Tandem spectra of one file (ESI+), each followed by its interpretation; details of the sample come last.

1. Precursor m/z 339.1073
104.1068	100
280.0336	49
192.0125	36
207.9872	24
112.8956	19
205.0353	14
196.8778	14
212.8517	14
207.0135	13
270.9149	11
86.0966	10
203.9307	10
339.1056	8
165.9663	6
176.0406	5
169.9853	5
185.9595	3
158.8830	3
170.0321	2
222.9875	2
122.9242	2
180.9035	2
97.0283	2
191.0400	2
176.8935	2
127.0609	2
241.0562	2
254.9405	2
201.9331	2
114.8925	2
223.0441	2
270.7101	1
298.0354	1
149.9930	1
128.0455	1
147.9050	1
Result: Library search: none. Formula: undetermined. Losses from the precursor: C3H9N to 280.0336. Small ions: 104.1068 C5H14NO+, 86.0966 C5H12N+. Elutes at 1.9 min. Energy setting: 27.5.

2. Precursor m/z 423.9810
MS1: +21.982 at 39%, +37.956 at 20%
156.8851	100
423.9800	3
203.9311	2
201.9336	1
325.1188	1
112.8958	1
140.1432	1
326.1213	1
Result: Reads as inorganic or metal-containing ion. Confidence 0.80. Elutes at 1.9 min. Energy setting: 27.5.

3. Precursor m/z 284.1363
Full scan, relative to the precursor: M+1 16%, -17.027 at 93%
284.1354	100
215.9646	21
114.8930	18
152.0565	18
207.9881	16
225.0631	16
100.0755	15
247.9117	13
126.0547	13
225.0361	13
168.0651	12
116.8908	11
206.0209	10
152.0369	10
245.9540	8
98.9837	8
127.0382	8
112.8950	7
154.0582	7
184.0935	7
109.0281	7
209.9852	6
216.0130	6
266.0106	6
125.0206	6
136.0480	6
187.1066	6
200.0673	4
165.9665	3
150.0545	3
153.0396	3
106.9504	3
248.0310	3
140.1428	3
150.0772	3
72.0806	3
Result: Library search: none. Formula: undetermined. Losses from the precursor: C3H9N to 225.0631. Small ions: 150.0772 C6H8N5+, 126.0547 C6H8NO2+, 109.0281 C6H5O2+, 100.0755 C5H10NO+, 72.0806 C4H10N+. Elutes at 1.9 min. Energy setting: 27.5.

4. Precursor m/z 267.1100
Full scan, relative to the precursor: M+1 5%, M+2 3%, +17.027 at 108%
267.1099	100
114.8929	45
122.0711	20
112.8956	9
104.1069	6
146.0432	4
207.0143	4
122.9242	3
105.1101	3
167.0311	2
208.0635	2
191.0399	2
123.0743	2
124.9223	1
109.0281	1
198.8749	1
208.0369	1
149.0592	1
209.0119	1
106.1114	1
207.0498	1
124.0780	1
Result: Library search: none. Formula: undetermined. Small ions: 122.0711 C6H8N3+, 104.1069 C5H14NO+. Elutes at 1.9 min. Energy setting: 27.5.

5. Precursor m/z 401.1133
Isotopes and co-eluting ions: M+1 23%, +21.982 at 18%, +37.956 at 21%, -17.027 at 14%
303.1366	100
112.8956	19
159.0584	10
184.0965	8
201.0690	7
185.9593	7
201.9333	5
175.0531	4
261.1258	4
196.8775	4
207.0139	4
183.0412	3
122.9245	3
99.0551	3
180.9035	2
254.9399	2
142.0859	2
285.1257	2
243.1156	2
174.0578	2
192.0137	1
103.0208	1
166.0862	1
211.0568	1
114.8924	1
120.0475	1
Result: Tentatively S-acetylphosphopantotheine, CC(=O)SCCNC(=O)CCNC(=O)C(O)C(C)(C)COP(=O)(O)O (C13H25N2O8PS, [M+H]+). Likely class: Carboxylic acids and derivatives. Confidence 0.63. Elutes at 1.9 min. Energy setting: 27.5.
Candidates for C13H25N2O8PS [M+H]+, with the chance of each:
  S-acetylphosphopantotheine, CC(=O)SCCNC(=O)CCNC(=O)C(O)C(C)(C)COP(=O)(O)O (0.63)
  other (0.37)
Fragment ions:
  159.0584 C6H11N2OS+
  184.0965 C9H14NO3+
  201.0690 C8H13N2O2S+
  303.1366 C13H23N2O4S+ loss of H3PO4

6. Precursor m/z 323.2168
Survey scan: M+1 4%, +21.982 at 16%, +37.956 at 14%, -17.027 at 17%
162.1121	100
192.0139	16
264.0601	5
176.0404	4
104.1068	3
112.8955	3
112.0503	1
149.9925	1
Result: The ion at 162.1121 would be the monomer if this is a proton-bound dimer. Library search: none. Candidate ion formulas, none certain: C14H31N2O6+ 0.46. Small ions: 162.1121 C7H16NO3+. Elutes at 1.9 min. Energy setting: 27.5.

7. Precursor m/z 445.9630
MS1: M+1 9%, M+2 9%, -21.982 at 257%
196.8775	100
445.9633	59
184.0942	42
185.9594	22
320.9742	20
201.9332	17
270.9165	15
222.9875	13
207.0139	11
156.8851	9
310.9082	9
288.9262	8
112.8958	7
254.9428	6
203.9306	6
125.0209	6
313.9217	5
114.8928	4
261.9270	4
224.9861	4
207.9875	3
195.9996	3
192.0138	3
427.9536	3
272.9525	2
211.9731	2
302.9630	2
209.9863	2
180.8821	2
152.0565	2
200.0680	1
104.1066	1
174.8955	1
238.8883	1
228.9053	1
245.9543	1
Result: Reads as inorganic or metal-containing ion. Confidence 0.80. Elutes at 1.9 min. Energy setting: 27.5.

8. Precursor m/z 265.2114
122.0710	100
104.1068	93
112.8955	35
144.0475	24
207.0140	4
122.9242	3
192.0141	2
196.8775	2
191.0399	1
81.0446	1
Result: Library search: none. Formula: undetermined. Small ions: 122.0710 C6H8N3+, 104.1068 C5H14NO+. The spectrum may be mixed. Elutes at 1.9 min. Energy setting: 27.5.

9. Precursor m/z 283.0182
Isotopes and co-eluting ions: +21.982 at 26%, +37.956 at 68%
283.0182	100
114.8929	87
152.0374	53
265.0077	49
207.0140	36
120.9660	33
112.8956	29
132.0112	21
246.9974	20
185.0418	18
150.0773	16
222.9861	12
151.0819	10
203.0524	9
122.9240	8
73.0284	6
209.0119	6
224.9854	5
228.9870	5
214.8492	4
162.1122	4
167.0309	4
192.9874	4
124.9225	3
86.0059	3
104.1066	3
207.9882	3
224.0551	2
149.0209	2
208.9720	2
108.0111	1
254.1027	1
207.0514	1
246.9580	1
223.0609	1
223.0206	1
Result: Ion formula C6H13NaO9P+; adduct and structure open. Elutes at 1.9 min. Energy setting: 27.5.

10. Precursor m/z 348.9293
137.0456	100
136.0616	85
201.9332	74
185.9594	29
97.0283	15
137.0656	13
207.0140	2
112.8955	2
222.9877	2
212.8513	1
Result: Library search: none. Formula: undetermined. Small ions: 137.0456 C5H5N4O+, 136.0616 C5H6N5+, 97.0283 C5H5O2+. The spectrum may be mixed. Elutes at 1.9 min. Energy setting: 27.5.

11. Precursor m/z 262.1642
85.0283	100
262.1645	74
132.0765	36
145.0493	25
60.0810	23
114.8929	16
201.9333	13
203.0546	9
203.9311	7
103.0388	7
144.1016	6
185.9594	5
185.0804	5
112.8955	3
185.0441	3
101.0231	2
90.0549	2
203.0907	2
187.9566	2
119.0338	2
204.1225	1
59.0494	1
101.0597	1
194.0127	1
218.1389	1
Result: A weak lead: CAR 5:0;O, C12H23NO5, [M+H]+. Confidence 0.55. The spectrum may be mixed. Elutes at 1.9 min. Energy setting: 27.5.
Fragment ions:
  60.0810 C3H10N+
  85.0283 C4H5O2+
  103.0388 C4H7O3+
  144.1016 C7H14NO2+
  145.0493 C6H9O4+
  185.0804 C9H13O4+ loss of C3H11NO
  262.1645 C12H24NO5+ (precursor)

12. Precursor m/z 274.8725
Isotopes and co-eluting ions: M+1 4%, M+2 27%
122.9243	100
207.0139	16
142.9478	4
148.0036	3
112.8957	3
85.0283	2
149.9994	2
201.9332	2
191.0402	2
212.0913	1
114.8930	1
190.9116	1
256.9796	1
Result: Reads as inorganic or metal-containing ion. Confidence 0.80. Elutes at 1.9 min. Energy setting: 27.5.

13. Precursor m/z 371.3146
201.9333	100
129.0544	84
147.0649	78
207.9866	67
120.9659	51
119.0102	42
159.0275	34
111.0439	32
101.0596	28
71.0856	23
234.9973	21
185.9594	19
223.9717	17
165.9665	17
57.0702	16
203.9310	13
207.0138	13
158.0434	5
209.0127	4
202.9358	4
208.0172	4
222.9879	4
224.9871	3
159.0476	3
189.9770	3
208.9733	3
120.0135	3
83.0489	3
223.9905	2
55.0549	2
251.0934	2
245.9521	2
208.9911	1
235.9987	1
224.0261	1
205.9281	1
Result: Ion formula C22H43O4+; adduct and structure open. Some main peaks are unassigned, so the spectrum may be mixed. The spectrum may be mixed. Elutes at 1.9 min. Energy setting: 27.5.

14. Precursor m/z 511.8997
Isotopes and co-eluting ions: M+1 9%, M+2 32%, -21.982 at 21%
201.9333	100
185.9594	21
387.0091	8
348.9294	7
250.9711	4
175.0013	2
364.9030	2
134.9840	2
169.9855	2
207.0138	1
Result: Reads as inorganic or metal-containing ion. Confidence 0.80. Elutes at 2.0 min. Energy setting: 27.5.

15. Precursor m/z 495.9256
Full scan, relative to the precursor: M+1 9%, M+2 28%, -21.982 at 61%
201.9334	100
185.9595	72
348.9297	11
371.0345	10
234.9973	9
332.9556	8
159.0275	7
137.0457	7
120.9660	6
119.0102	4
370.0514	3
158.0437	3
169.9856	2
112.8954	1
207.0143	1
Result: Reads as inorganic or metal-containing ion. Confidence 0.80. Elutes at 2.0 min. Energy setting: 27.5.

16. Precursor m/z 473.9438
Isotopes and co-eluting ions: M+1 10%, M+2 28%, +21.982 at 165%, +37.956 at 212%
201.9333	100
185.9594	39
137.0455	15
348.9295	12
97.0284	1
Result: Reads as inorganic or metal-containing ion. Confidence 0.80. Elutes at 2.0 min. Energy setting: 27.5.

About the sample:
Acquired on: Thermo Q Exactive Orbitrap
Method: positive mode
Run type: pooled QC
Run details: sample source: Heart; chromatography: Reversed phase; Imtakt Cadenza CD-C18 (150 x 2.1mm, 3um); genotype: WT; treatment: Control Diet
Project: Effect of high fat diet on heart lipidome in CHCHD10 mutant mice
